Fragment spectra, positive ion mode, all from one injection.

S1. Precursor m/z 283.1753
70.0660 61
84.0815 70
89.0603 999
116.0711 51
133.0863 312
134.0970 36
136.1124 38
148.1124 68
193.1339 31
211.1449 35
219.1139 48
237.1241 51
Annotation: Tentatively Hexaethylene glycol, OCCOCCOCCOCCOCCOCCO (C12H26O7, [M+H]+). This scan alone may not settle the call. (p = 0.67). Elutes at 574 s.
Ranked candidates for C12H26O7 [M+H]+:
- Hexaethylene glycol, OCCOCCOCCOCCOCCOCCO 67%
- other 33%
Annotated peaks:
- m/z 133.0863 C6H13O3+
- m/z 89.0603 C4H9O2+

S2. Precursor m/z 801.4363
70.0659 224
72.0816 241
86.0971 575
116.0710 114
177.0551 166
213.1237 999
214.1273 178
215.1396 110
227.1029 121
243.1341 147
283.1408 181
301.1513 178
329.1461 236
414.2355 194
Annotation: By mass alone: 116.0710 C5H10NO2+, 86.0971 C5H12N+, 72.0816 C4H10N+, 70.0659 C4H8N+. Often a marker: 86.0971 (leucine or isoleucine immonium), 70.0659 (proline immonium); isomers are possible. Elutes at 572 s.

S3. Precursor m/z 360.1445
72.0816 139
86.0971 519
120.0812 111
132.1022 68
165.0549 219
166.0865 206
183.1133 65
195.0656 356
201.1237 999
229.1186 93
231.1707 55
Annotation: C19H22NO6+; most likely C19H21NO6 as [M+H]+. No structure assigned. This scan alone may not settle the call. (p = 0.79). Elutes at 574 s.
Annotated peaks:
- m/z 195.0656 C10H11O4+
- m/z 166.0865 C9H12NO2+
- m/z 165.0549 C9H9O3+
- m/z 132.1022 C6H14NO2+
- m/z 120.0812 C8H10N+
- m/z 86.0971 C5H12N+
- m/z 72.0816 C4H10N+

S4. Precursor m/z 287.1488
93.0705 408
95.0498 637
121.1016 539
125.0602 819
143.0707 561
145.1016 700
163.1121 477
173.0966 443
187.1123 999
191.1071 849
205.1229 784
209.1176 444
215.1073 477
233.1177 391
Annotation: Neutral losses: 3 H2O to 233.1177. By mass alone: 145.1016 C11H13+, 125.0602 C7H9O2+, 121.1016 C9H13+, 95.0498 C6H7O+, 93.0705 C7H9+. Elutes at 576 s.

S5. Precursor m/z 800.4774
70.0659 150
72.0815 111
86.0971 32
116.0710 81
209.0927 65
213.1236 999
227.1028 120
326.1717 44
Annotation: By mass alone: 116.0710 C5H10NO2+, 72.0815 C4H10N+, 70.0659 C4H8N+. Often a marker: 70.0659 (proline immonium); isomers are possible. Elutes at 575 s.

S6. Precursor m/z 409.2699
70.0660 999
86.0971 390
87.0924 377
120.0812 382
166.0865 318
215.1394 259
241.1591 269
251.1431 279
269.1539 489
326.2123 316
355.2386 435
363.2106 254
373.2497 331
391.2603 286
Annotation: C22H37N2O5+; most likely C22H36N2O5 as [M+H]+. No structure assigned. This scan alone may not settle the call. (p = 0.74). Elutes at 573 s.
Annotated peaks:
- m/z 391.2603 C22H35N2O4+
- m/z 373.2497 C22H33N2O3+
- m/z 355.2386 C22H31N2O2+
- m/z 326.2123 C21H28NO2+
- m/z 215.1394 C10H19N2O3+
- m/z 166.0865 C9H12NO2+
- m/z 120.0812 C8H10N+
- m/z 87.0924 C4H11N2+
- m/z 86.0971 C5H12N+
- m/z 70.0660 C4H8N+

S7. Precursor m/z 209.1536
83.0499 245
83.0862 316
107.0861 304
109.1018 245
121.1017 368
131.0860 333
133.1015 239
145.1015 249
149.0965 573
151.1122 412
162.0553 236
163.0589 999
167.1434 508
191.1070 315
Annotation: Composition C13H21O2+; not identified further. (p = 1.00). Elutes at 575 s.
Annotated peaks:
- m/z 167.1434 C11H19O+
- m/z 151.1122 C10H15O+
- m/z 149.0965 C10H13O+
- m/z 145.1015 C11H13+
- m/z 133.1015 C10H13+
- m/z 131.0860 C10H11+
- m/z 121.1017 C9H13+
- m/z 109.1018 C8H13+
- m/z 107.0861 C8H11+
- m/z 83.0862 C6H11+
- m/z 83.0499 C5H7O+

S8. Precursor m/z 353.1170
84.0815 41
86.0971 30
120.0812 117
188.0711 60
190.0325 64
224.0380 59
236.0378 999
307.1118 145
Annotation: Best ion formula, uncertain: C16H21N2O5S+. (p = 0.64). Elutes at 572 s.
Ranked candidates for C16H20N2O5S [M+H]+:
- Benzylpenicilloic acid, CC1(C)SC(C(NC(=O)Cc2ccccc2)C(=O)O)NC1C(=O)O 17%
- other 83%
Annotated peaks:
- m/z 307.1118 C15H19N2O3S+
- m/z 236.0378 C11H10NO3S+
- m/z 224.0380 C10H10NO3S+
- m/z 190.0325 C10H8NOS+
- m/z 188.0711 C11H10NO2+
- m/z 120.0812 C8H10N+
- m/z 84.0815 C5H10N+

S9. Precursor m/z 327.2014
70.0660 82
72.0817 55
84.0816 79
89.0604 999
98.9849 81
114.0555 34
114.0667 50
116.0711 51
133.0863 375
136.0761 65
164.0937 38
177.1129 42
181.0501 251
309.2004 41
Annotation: heptaethylene glycol, OCCOCCOCCOCCOCCOCCOCCO; C14H30O8, [M+H]+. No standard was run. This scan alone may not settle the call. (p = 0.93). Elutes at 573 s.
Ranked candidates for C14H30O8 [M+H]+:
- heptaethylene glycol, OCCOCCOCCOCCOCCOCCOCCO 93%
- other 7%
Annotated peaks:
- m/z 177.1129 C8H17O4+ from *CCOCCOCCOCCO
- m/z 133.0863 C6H13O3+ from *CCOCCOCCO
- m/z 89.0604 C4H9O2+ from *CCOCCO

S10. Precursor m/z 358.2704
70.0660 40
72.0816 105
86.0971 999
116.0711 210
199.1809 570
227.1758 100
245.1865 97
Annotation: C18H36N3O4+; most likely C18H35N3O4 as [M+H]+. No structure assigned. (p = 0.97). Elutes at 572 s.
Ranked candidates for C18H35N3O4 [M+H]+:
- Leu-leu-leu, CC(C)CC(N)C(=O)NC(CC(C)C)C(=O)NC(CC(C)C)C(=O)O 15%
- Ile-Ile-Ile, CCC(C)C(N)C(=O)NC(C(=O)NC(C(=O)O)C(C)CC)C(C)CC 4%
- other 81%
Annotated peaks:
- m/z 245.1865 C12H25N2O3+
- m/z 227.1758 C12H23N2O2+
- m/z 199.1809 C11H23N2O+
- m/z 116.0711 C5H10NO2+
- m/z 86.0971 C5H12N+
- m/z 72.0816 C4H10N+
- m/z 70.0660 C4H8N+

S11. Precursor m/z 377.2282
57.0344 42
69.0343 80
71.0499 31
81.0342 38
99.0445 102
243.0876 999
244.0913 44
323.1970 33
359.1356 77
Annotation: Best ion formula, uncertain: C17H33N2O7+. This scan alone may not settle the call. Some main peaks are unassigned, so the spectrum may be mixed. Elutes at 574 s.

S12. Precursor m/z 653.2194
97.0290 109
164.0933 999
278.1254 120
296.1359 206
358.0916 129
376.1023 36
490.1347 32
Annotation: Tentatively CN(C)c1ncnc2c1ncn2C1OC(COP(=O)(O)OCC2OC(n3cnc4c(N(C)C)ncnc43)C(O)C2O)C(O)C1O or a related isomer (C24H33N10O10P, [M+H]+). Likely class: Purine nucleotides. (p = 0.51). Elutes at 576 s.
Ranked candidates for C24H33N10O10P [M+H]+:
- CN(C)c1ncnc2c1ncn2C1OC(COP(=O)(O)OCC2OC(n3cnc4c(N(C)C)ncnc43)C(O)C2O)C(O)C1O 35%
- CN(C)c1ncnc2c1ncn2C1OC(COP(=O)(O)OC2C(CO)OC(n3cnc4c(N(C)C)ncnc43)C2O)C(O)C1O (in silico) 5%
- CN(C)c1ncnc2c1ncn2C1OC(COP(=O)(O)OC2C(O)C(CO)OC2n2cnc3c(N(C)C)ncnc32)C(O)C1O (in silico) 5%
- other 55%
Annotated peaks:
- m/z 97.0290 C5H5O2+

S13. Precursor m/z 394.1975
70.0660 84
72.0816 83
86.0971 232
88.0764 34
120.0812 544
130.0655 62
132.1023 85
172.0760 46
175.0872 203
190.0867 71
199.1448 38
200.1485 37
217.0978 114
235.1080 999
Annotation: C19H28N3O6+; most likely C19H27N3O6 as [M+H]+. No structure assigned. Likely class: Polypeptides. (p = 0.97). Elutes at 577 s.
Ranked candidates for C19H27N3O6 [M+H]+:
- Asp-Phe-Leu, CC(C)CC(NC(=O)C(Cc1ccccc1)NC(=O)C(N)CC(=O)O)C(=O)O 30%
- Asp-Phe-Ile, CCC(C)C(NC(=O)C(Cc1ccccc1)NC(=O)C(N)CC(=O)O)C(=O)O 18%
- other 52%
Annotated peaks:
- m/z 235.1080 C12H15N2O3+
- m/z 217.0978 C12H13N2O2+
- m/z 190.0867 C11H12NO2+
- m/z 175.0872 C10H11N2O+
- m/z 172.0760 C11H10NO+
- m/z 132.1023 C6H14NO2+
- m/z 130.0655 C9H8N+
- m/z 120.0812 C8H10N+
- m/z 86.0971 C5H12N+
- m/z 72.0816 C4H10N+
- m/z 70.0660 C4H8N+

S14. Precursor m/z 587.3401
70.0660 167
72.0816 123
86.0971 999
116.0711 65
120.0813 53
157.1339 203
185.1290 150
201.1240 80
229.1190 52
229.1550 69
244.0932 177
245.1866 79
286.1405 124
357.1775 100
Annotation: C26H47N6O9+; most likely C26H46N6O9 as [M+H]+. No structure assigned. (p = 0.75). Elutes at 575 s.
Annotated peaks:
- m/z 357.1775 C15H25N4O6+
- m/z 286.1405 C12H20N3O5+
- m/z 245.1866 C12H25N2O3+
- m/z 244.0932 C9H14N3O5+
- m/z 229.1550 C11H21N2O3+
- m/z 229.1190 C10H17N2O4+
- m/z 201.1240 C9H17N2O3+
- m/z 185.1290 C9H17N2O2+
- m/z 157.1339 C8H17N2O+
- m/z 120.0813 C8H10N+
- m/z 116.0711 C5H10NO2+
- m/z 86.0971 C5H12N+
- m/z 72.0816 C4H10N+
- m/z 70.0660 C4H8N+

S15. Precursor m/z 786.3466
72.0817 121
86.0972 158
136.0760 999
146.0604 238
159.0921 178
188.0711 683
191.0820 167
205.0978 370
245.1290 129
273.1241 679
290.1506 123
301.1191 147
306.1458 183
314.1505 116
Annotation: By mass alone: 159.0921 C10H11N2+, 86.0972 C5H12N+, 72.0817 C4H10N+. Often a marker: 159.0921 (tryptophan immonium), 86.0972 (leucine or isoleucine immonium); isomers are possible. Elutes at 571 s.

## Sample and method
Species: Mus musculus
Instrument: Q-Exactive
Preparation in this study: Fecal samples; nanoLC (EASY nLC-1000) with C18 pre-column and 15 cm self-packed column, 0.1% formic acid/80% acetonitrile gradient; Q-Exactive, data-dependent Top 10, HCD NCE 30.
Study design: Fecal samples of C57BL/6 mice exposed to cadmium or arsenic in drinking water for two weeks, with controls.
Run details: strain: C57BL/6; time: 2 weeks exposure; material: feces; medium: drinking water; method: nanoLC Q-Exactive positive DDA
Dataset: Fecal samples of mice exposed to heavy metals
